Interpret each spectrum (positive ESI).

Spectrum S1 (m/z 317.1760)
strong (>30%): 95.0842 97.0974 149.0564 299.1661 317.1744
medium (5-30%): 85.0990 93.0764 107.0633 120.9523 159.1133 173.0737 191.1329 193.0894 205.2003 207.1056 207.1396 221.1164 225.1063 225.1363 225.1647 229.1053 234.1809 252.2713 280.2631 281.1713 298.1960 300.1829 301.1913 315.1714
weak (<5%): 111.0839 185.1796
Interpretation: Best ion formula, uncertain: C19H25O4+. This scan alone may not settle the call. Some main peaks are unassigned, so the spectrum may be mixed. Retention 282 s.

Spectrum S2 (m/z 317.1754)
strong (>30%): 299.1654 [C19H23O3+ (loss of H2O)] 317.1713 [precursor]
medium (5-30%): 107.0471 109.0280 [C6H5O2+] 109.1015 [C8H13+] 110.1018 139.1482 [C10H19+ (loss of C9H6O4)] 149.0597 [C9H9O2+ (loss of C10H16O2)] 150.0633 155.1025 161.1343 167.1085 180.1432 207.1025 [C12H15O3+ (loss of C7H10O)] 217.1460 227.1405 235.1289 239.1797 [C18H23+ (loss of CH2O4)] 258.1935 277.1826 280.1918 297.1790 297.2141 300.1680 301.1864 301.9941 302.3685 315.1864
weak (<5%): 97.0792 99.1118 165.0586 185.1509 308.9806
Interpretation: Composition C19H25O4+; not identified further. This scan alone may not settle the call. Confidence 0.94. Retention 285 s.
Chance of each structure for C19H24O4 [M+H]+: C=C(C)C1CC(C)=CC1c1c(O)cc(CCC)c(C(=O)O)c1O (0.21); none of these (0.79)

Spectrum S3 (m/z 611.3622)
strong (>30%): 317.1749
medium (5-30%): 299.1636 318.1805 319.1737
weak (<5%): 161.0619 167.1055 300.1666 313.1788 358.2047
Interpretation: Best ion formula, uncertain: C28H60NaO8S2+. Confidence 0.67. Retention 285 s.

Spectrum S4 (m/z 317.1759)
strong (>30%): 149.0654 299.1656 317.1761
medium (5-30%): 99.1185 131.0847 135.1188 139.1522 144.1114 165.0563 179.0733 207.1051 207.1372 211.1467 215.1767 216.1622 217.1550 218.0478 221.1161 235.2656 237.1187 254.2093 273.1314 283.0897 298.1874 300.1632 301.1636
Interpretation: Best ion formula, uncertain: C19H25O4+. This scan alone may not settle the call. Some main peaks are unassigned, so the spectrum may be mixed. Retention 286 s.

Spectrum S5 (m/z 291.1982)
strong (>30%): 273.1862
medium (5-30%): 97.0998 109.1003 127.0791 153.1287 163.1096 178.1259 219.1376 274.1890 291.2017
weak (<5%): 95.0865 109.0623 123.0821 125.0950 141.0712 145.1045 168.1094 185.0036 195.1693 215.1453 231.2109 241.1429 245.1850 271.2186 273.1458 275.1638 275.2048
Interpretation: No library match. Tentative formulas, best first: C15H31O3S+, score 0.55. The first would be C15H30O3S as [M+H]+. Assuming C15H31O3S+: fragment formulas: 273.1862 C15H29O2S+, 215.1453 C12H23OS+, 145.1045 C8H17S+, 125.0950 C8H13O+, 109.1003 C8H13+, 97.0998 C7H13+. Neutral losses: H2O to 273.1862. Retention 287 s.

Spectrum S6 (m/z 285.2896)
strong (>30%): 240.2316 [C15H30NO+ (loss of C2H7N)] 285.2900 [precursor]
medium (5-30%): 241.2350
weak (<5%): 183.1751
Interpretation: Likely N-[3-(Dimethylamino)propyl]dodecanamide, CCCCCCCCCCCC(=O)NCCCN(C)C or a close isomer (C17H36N2O, [M+H]+). Likely class: Fatty Acyls. Confidence 0.90. Retention 289 s.
Chance of each structure for C17H36N2O [M+H]+: N-[3-(Dimethylamino)propyl]dodecanamide, CCCCCCCCCCCC(=O)NCCCN(C)C (0.90); none of these (0.10)

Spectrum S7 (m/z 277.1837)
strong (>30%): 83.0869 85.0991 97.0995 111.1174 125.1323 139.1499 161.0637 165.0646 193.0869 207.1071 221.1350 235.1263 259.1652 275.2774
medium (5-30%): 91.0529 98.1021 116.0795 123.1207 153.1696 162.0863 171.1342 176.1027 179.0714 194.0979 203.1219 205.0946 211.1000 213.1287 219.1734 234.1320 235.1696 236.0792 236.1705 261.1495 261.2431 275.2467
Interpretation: Best ion formula, uncertain: C14H29O3S+. This scan alone may not settle the call. Some main peaks are unassigned, so the spectrum may be mixed. Retention 289 s.

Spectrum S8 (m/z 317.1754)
strong (>30%): 299.1630 [C19H23O3+ (loss of H2O)]
medium (5-30%): 99.0425 107.0845 [C8H11+] 137.0226 [C7H5O3+ (loss of C12H20O)] 149.0594 [C9H9O2+ (loss of C10H16O2)] 155.1075 [C9H15O2+ (loss of C10H10O2)] 179.0982 193.1267 199.0936 203.1333 221.1277 256.0665 261.1499 [C16H21O3+ (loss of C3H4O)] 278.1888 281.1705 287.0324 297.1885 298.1054 299.2230 302.1700 315.1764 315.2050 317.1766 [precursor]
weak (<5%): 149.1758 150.0688 177.0541 [C10H9O3+ (loss of C9H16O)] 239.1593 298.2017 299.2001 302.9719 315.2749
Interpretation: Likely formula C19H24O4 ([M+H]+, ion C19H25O4+). Confidence 0.80. Retention 289 s.

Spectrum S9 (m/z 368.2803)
strong (>30%): 350.2699 [C21H36NO3+ (loss of H2O)] 368.2784
medium (5-30%): 155.1097 181.1701 225.1304 225.1564 351.2715 366.1580
weak (<5%): 99.0422 107.0862 [C8H11+] 110.1011 136.1091 139.1094 158.0840 159.1152 [C12H15+] 161.1238 170.0819 [C8H12NO3+ (loss of C13H26O)] 172.0966 [C8H14NO3+ (loss of C13H24O)] 189.1098 191.1333 198.1069 199.1354 203.0293 214.0790 218.1604 247.1706 251.1228 257.8030 283.1003 285.0588 330.1771 333.2064 349.1051 351.2061 366.2461 366.2721
Interpretation: Best ion formula, uncertain: C21H38NO4+. Confidence 0.82. Retention 289 s.

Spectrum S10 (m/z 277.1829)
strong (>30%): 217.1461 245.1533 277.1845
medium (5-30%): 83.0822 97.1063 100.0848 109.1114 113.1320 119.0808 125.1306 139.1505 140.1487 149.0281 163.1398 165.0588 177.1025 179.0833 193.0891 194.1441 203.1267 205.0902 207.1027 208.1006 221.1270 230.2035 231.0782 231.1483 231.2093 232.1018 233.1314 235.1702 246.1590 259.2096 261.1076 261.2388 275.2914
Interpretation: Best ion formula, uncertain: C14H29O3S+. This scan alone may not settle the call. Some main peaks are unassigned, so the spectrum may be mixed. Retention 290 s.

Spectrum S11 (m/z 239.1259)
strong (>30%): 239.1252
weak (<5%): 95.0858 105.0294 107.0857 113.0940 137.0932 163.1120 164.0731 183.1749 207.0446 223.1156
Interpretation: Best ion formula, uncertain: C11H20NaO4+. This scan alone may not settle the call. Retention 290 s.

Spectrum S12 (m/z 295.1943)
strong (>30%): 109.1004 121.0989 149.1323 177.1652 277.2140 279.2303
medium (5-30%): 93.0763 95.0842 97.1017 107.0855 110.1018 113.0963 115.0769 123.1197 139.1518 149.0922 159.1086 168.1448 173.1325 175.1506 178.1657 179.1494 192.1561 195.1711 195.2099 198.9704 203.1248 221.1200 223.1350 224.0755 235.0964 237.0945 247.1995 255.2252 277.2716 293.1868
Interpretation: Best ion formula, uncertain: C14H31O4S+. This scan alone may not settle the call. Some main peaks are unassigned, so the spectrum may be mixed. Retention 291 s.

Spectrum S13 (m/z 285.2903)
strong (>30%): 240.2323 [C15H30NO+ (loss of C2H7N)] 285.2898 [precursor]
medium (5-30%): 241.2347
weak (<5%): 183.1730
Interpretation: Likely N-[3-(Dimethylamino)propyl]dodecanamide, CCCCCCCCCCCC(=O)NCCCN(C)C or a close isomer (C17H36N2O, [M+H]+). Likely class: Fatty Acyls. Confidence 0.90. Retention 291 s.
Chance of each structure for C17H36N2O [M+H]+: N-[3-(Dimethylamino)propyl]dodecanamide, CCCCCCCCCCCC(=O)NCCCN(C)C (0.90); none of these (0.10)

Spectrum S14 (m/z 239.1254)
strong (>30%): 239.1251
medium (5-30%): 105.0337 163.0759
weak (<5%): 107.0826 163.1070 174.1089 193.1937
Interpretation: Best ion formula, uncertain: C11H20NaO4+. This scan alone may not settle the call. Retention 292 s.

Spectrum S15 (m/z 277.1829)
strong (>30%): 245.1569 [C13H25O2S+ (loss of CH4O)] 277.1843 [precursor]
medium (5-30%): 125.0947 [C8H13O+ (loss of C6H16O2S)] 149.1338 155.1099 173.0421 177.1600 233.1357 241.1925 246.1629 247.1606
weak (<5%): 97.0975 107.0866 [C8H11+ (loss of C6H18O3S)] 111.0031 111.1243 121.1022 124.0855 125.0568 137.1342 149.0220 161.1231 162.1237 163.1541 167.0312 173.1349 175.1494 181.1185 191.0783 191.1396 216.1486 218.1298 233.0699 234.1500 239.1978 261.1392 275.2661
Interpretation: Best ion formula, uncertain: C14H29O3S+. This scan alone may not settle the call. Confidence 0.89. Retention 292 s.

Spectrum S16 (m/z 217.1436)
strong (>30%): 203.1274 [C10H19O4+ (loss of CH2)]
medium (5-30%): 97.0969 107.0850 [C8H11+ (loss of C3H10O4)] 162.1321 173.0624 185.1142 187.1089 189.1089 204.1303 217.1396
weak (<5%): 153.0878 159.0834 159.0977 171.1013
Interpretation: Likely formula C11H20O4 ([M+H]+, ion C11H21O4+). This scan alone may not settle the call. Confidence 0.93. Retention 293 s.
Chance of each structure for C11H20O4 [M+H]+: Dimethyl azelate, COC(=O)CCCCCCCC(=O)OC (0.37); Undecanedioic acid, O=C(O)CCCCCCCCCC(=O)O (0.05); 10-Methoxy-10-oxodecanoic acid, COC(=O)CCCCCCCCC(=O)O (0.04); none of these (0.54)

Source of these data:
Organism or sample type: Homo sapiens
MS platform: maXis
Preparation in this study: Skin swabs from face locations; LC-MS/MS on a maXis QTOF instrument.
Sample metadata: time: day 1, 4 hours after first use; treatment: Colgate facial cleanser; material: facial skin swab
Dataset: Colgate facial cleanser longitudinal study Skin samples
Tags: Facial cleanser, skin, temporal
